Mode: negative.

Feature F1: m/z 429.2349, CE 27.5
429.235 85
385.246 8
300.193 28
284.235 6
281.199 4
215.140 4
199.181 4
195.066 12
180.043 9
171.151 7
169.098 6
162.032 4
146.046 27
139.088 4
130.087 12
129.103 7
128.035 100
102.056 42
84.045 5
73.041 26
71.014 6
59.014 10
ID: Mass differences fit C5H7NO3 to 300.193. Fragments with one fitting formula: 171.151 C9H19N2O-, 130.087 C6H12NO2-, 129.103 C6H13N2O-, 128.035 C5H6NO3-, 102.056 C4H8NO2-, 73.041 C2H5N2O-, 71.014 C3H3O2-, 59.014 C2H3O2-.

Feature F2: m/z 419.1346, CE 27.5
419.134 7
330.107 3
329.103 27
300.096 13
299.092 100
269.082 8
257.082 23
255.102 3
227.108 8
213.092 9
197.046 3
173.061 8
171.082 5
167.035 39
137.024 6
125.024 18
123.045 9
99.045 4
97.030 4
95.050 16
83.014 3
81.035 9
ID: Tentatively O=C(CCc1ccccc1)c1c(O)cc(O)c(C2OC(CO)C(O)C(O)C2O)c1O (C21H24O9, [M-H]-). Class: Linear 1,3-diarylpropanoids. Confidence 0.66.
Assigned peaks: m/z 419.134 C21H23O9- (precursor); m/z 329.103 C18H17O6- (C3H6O3 lost); m/z 299.092 C17H15O5- (C4H8O4 lost); m/z 269.082 C16H13O4- (C5H10O5 lost); m/z 257.082 C15H13O4- (C6H10O5 lost); m/z 227.108 C15H15O2- (C6H8O7 lost); m/z 213.092 C14H13O2-; m/z 173.061 C11H9O2-; m/z 171.082 C12H11O-; m/z 167.035 C8H7O4-; m/z 137.024 C7H5O3-; m/z 125.024 C6H5O3-; m/z 123.045 C7H7O2-; m/z 99.045 C5H7O2-; m/z 97.030 C5H5O2-; m/z 95.050 C6H7O-; m/z 81.035 C5H5O-
Candidates for C21H24O9 [M-H]-, with the chance of each: O=C(CCc1ccccc1)c1c(O)cc(O)c(C2OC(CO)C(O)C(O)C2O)c1O, p=0.66; other, p=0.34

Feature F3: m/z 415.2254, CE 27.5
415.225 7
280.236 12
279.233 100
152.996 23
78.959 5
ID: [M-H]- of C21H37O6P; a weak lead is CPA(18:2(9Z,12Z)/0:0), CCCCCC=CCC=CCCCCCCCC(=O)OCC1COP(=O)(O)O1 or something close to it. Confidence 0.69.
Assigned peaks: m/z 415.225 C21H36O6P- (precursor); m/z 279.233 C18H31O2- (C3H5O4P lost); m/z 152.996 C3H6O5P-; m/z 78.959 O3P-
Candidates for C21H37O6P [M-H]-, with the chance of each: CPA(18:2(9Z,12Z)/0:0), CCCCCC=CCC=CCCCCCCCC(=O)OCC1COP(=O)(O)O1, p=0.69; other, p=0.31

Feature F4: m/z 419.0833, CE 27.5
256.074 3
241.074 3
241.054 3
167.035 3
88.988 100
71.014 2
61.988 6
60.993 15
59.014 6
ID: Ion formula probably C16H19O13-. Confidence 0.58.
Assigned peaks: m/z 88.988 C2HO4-; m/z 60.993 CHO3-; m/z 59.014 C2H3O2-

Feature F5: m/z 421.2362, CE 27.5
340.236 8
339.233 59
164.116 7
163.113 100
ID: Fragments with one fitting formula: 163.113 C11H15O-.

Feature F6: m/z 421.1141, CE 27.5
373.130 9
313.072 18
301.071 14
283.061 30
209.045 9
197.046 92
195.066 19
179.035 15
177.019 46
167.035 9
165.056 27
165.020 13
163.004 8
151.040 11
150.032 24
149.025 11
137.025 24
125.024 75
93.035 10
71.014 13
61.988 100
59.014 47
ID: Ion formula probably C20H21O10-. Confidence 0.83.
Assigned peaks: m/z 313.072 C17H13O6- (C3H8O4 lost); m/z 283.061 C16H11O5- (C4H10O5 lost); m/z 197.046 C9H9O5-; m/z 195.066 C10H11O4-; m/z 179.035 C9H7O4-; m/z 177.019 C9H5O4-; m/z 167.035 C8H7O4-; m/z 165.056 C9H9O3-; m/z 165.020 C8H5O4-; m/z 151.040 C8H7O3-; m/z 150.032 C8H6O3-•; m/z 149.025 C8H5O3-; m/z 137.025 C7H5O3-; m/z 125.024 C6H5O3-; m/z 93.035 C6H5O-; m/z 71.014 C3H3O2-; m/z 59.014 C2H3O2-

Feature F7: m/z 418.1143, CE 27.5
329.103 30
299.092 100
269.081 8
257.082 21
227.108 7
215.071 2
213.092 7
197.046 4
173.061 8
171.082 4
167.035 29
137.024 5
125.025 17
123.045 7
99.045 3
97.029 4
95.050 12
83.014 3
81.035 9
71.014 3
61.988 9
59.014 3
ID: Ion formula probably C20H20NO9-. Confidence 0.83.
Assigned peaks: m/z 329.103 C18H17O6- (C2H3NO3 lost); m/z 299.092 C17H15O5- (C3H5NO4 lost); m/z 257.082 C15H13O4- (C5H7NO5 lost); m/z 227.108 C15H15O2- (C5H5NO7 lost); m/z 213.092 C14H13O2-; m/z 173.061 C11H9O2-; m/z 171.082 C12H11O-; m/z 167.035 C8H7O4-; m/z 137.024 C7H5O3-; m/z 125.025 C6H5O3-; m/z 123.045 C7H7O2-; m/z 95.050 C6H7O-; m/z 81.035 C5H5O-

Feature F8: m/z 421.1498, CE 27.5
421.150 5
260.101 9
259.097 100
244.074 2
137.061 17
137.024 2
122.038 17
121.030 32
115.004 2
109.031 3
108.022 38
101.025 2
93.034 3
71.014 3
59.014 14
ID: [M-H]- of C21H26O9; a weak lead is alpha,beta-Dihydrorhaponticin, COc1ccc(CCc2cc(O)cc(OC3OC(CO)C(O)C(O)C3O)c2)cc1O or something close to it. Class: Stilbenes. Confidence 0.52.
Assigned peaks: m/z 421.150 C21H25O9- (precursor); m/z 259.097 C15H15O4- (C6H10O5 lost); m/z 137.061 C8H9O2-; m/z 122.038 C7H6O2-•; m/z 121.030 C7H5O2-; m/z 108.022 C6H4O2-•; m/z 59.014 C2H3O2-

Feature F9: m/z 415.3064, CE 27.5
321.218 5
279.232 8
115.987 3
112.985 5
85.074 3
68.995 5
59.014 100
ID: Ion C23H43O6-, likely [M-H]- of C23H44O6; structure open. Confidence 0.71.
Assigned peaks: m/z 59.014 C2H3O2-

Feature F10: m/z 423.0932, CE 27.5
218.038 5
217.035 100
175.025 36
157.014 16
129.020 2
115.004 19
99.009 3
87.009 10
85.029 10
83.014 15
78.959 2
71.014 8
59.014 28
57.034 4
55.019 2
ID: Ion formula probably C19H19O11-. Confidence 0.84.
Assigned peaks: m/z 217.035 C8H9O7-; m/z 175.025 C6H7O6-; m/z 157.014 C6H5O5-; m/z 115.004 C4H3O4-; m/z 87.009 C3H3O3-; m/z 85.029 C4H5O2-; m/z 83.014 C4H3O2-; m/z 71.014 C3H3O2-; m/z 59.014 C2H3O2-

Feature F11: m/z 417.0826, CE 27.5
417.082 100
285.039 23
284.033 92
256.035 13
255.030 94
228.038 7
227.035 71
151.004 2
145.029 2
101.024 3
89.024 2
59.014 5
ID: Likely Juglanin, O=c1c(OC2OC(CO)C(O)C2O)c(-c2ccc(O)cc2)oc2cc(O)cc(O)c12 or a close isomer (C20H18O10, [M-H]-). Class: Flavonoids. Confidence 0.85.
Assigned peaks: m/z 417.082 C20H17O10- (precursor); m/z 284.033 C15H8O6-•; m/z 227.035 C13H7O4- (C7H10O6 lost); m/z 59.014 C2H3O2-
Candidates for C20H18O10 [M-H]-, with the chance of each: Juglanin, O=c1c(OC2OC(CO)C(O)C2O)c(-c2ccc(O)cc2)oc2cc(O)cc(O)c12, p=0.20; Kaempferol-3-O-arabinoside, O=c1c(OC2OCC(O)C(O)C2O)c(-c2ccc(O)cc2)oc2cc(O)cc(O)c12, p=0.14; other, p=0.66

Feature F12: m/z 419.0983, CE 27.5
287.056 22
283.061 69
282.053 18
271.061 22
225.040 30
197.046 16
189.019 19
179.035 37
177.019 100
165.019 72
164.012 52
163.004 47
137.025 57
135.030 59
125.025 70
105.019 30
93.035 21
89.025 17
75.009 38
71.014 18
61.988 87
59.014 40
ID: Ion formula probably C20H19O10-. Confidence 0.87.
Assigned peaks: m/z 283.061 C16H11O5- (C4H8O5 lost); m/z 282.053 C16H10O5-•; m/z 271.061 C15H11O5- (C5H8O5 lost); m/z 197.046 C9H9O5-; m/z 179.035 C9H7O4-; m/z 177.019 C9H5O4-; m/z 165.019 C8H5O4-; m/z 137.025 C7H5O3-; m/z 135.030 C4H7O5-; m/z 125.025 C6H5O3-; m/z 105.019 C3H5O4-; m/z 93.035 C6H5O-; m/z 89.025 C3H5O3-; m/z 75.009 C2H3O3-; m/z 71.014 C3H3O2-; m/z 59.014 C2H3O2-

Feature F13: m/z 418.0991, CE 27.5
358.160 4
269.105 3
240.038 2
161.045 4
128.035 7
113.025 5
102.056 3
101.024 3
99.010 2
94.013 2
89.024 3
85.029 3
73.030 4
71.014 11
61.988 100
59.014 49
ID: Fragments with one fitting formula: 128.035 C5H6NO3-, 71.014 C3H3O2-, 59.014 C2H3O2-.

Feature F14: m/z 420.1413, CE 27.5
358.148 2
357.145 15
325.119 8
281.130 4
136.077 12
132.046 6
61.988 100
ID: Fragments with one fitting formula: 136.077 C8H10NO-. Tentative formulas, best first: C20H23FN3O4S- (100% of fragment height).

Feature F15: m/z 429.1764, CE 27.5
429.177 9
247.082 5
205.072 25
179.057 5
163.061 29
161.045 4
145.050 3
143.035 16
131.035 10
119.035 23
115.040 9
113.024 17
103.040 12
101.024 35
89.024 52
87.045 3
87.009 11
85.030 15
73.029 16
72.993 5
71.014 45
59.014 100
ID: Likely 2-Phenylethyl D-rutinoside, CC1OC(OCC2OC(OCCc3ccccc3)C(O)C(O)C2O)C(O)C(O)C1O or a close isomer (C20H30O10, [M-H]-). Class: Organooxygen compounds. Confidence 0.81.
Assigned peaks: m/z 429.177 C20H29O10- (precursor); m/z 247.082 C10H15O7- (C10H14O3 lost); m/z 205.072 C8H13O6-; m/z 179.057 C6H11O6-; m/z 163.061 C6H11O5-; m/z 161.045 C6H9O5-; m/z 143.035 C6H7O4-; m/z 131.035 C5H7O4-; m/z 119.035 C4H7O4-; m/z 115.040 C5H7O3-; m/z 113.024 C5H5O3-; m/z 103.040 C4H7O3-; m/z 101.024 C4H5O3-; m/z 89.024 C3H5O3-; m/z 87.009 C3H3O3-; m/z 85.030 C4H5O2-; m/z 73.029 C3H5O2-; m/z 72.993 C2HO3-; m/z 71.014 C3H3O2-; m/z 59.014 C2H3O2-
Candidates for C20H30O10 [M-H]-, with the chance of each: 2-Phenylethyl D-rutinoside, CC1OC(OCC2OC(OCCc3ccccc3)C(O)C(O)C2O)C(O)C(O)C1O, p=0.36; other, p=0.64

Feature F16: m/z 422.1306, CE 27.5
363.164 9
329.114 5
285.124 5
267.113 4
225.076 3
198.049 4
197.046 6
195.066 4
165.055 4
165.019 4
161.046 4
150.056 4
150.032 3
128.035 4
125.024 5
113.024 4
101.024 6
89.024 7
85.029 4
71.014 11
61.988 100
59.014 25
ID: Fragments with one fitting formula: 101.024 C4H5O3-, 89.024 C3H5O3-, 71.014 C3H3O2-, 59.014 C2H3O2-.

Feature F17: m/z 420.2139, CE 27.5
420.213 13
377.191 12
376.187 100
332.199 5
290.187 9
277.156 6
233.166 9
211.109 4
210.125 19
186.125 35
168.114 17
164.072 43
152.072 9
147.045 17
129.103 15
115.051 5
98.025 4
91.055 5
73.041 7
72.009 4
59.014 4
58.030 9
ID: Ion C21H30N3O6-, likely [M-H]- of C21H31N3O6; structure open. Confidence 1.00.
Assigned peaks: m/z 420.213 C21H30N3O6- (precursor); m/z 332.199 C18H26N3O3- (C3H4O3 lost); m/z 290.187 C16H24N3O2- (C5H6O4 lost); m/z 277.156 C15H21N2O3- (C6H9NO3 lost); m/z 233.166 C14H21N2O- (C7H9NO5 lost); m/z 211.109 C10H15N2O3-; m/z 210.125 C10H16N3O2-; m/z 186.125 C8H16N3O2-; m/z 168.114 C8H14N3O-; m/z 164.072 C9H10NO2-; m/z 152.072 C8H10NO2-; m/z 147.045 C9H7O2-; m/z 129.103 C6H13N2O-; m/z 115.051 C4H7N2O2-; m/z 98.025 C4H4NO2-; m/z 91.055 C7H7-; m/z 73.041 C2H5N2O-; m/z 72.009 C2H2NO2-; m/z 59.014 C2H3O2-; m/z 58.030 C2H4NO-
Candidates for C21H31N3O6 [M-H]-, with the chance of each: CC(=O)NC(C(=O)NC(CC(C)C)C(=O)NC(Cc1ccccc1)C(=O)O)C(C)O (in silico), p=0.11; CCC(C)C(NC(=O)C(NC(C)=O)C(C)O)C(=O)NC(Cc1ccccc1)C(=O)O (in silico), p=0.05; other, p=0.84

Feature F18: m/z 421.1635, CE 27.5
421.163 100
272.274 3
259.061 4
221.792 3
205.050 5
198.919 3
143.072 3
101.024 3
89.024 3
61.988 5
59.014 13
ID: Fragments with one fitting formula: 143.072 C7H11O3-, 101.024 C4H5O3-, 89.024 C3H5O3-, 59.014 C2H3O2-. Often a marker: 89.024 (lactate); isomers are possible.

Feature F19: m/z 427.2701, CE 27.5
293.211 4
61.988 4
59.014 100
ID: Ion formula probably C23H39O7-. Confidence 0.67.
Assigned peaks: m/z 59.014 C2H3O2-

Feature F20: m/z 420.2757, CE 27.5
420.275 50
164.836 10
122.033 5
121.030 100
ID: Ion formula probably C24H38NO5-. Confidence 0.78.
Assigned peaks: m/z 420.275 C24H38NO5- (precursor); m/z 121.030 C7H5O2-

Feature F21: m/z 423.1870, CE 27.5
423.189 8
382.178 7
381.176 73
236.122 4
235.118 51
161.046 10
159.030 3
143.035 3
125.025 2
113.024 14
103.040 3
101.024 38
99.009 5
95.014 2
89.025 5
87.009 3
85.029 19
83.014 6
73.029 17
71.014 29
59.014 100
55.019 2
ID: Ion C18H31O11-, likely [M-H]- of C18H32O11; structure open. Confidence 0.84.
Assigned peaks: m/z 423.189 C18H31O11- (precursor); m/z 235.118 C10H19O6- (C8H12O5 lost); m/z 161.046 C6H9O5-; m/z 113.024 C5H5O3-; m/z 101.024 C4H5O3-; m/z 99.009 C4H3O3-; m/z 89.025 C3H5O3-; m/z 85.029 C4H5O2-; m/z 83.014 C4H3O2-; m/z 73.029 C3H5O2-; m/z 71.014 C3H3O2-; m/z 59.014 C2H3O2-

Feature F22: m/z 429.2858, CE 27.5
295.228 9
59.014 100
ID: Ion formula probably C23H41O7-. Confidence 0.67.
Assigned peaks: m/z 59.014 C2H3O2-

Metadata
Source given for the study: Arundina graminifolia
Acquired on: Q Exactive
Title: Reference metabolome of Arundina graminifolia, several tissues, redundant spectra removed
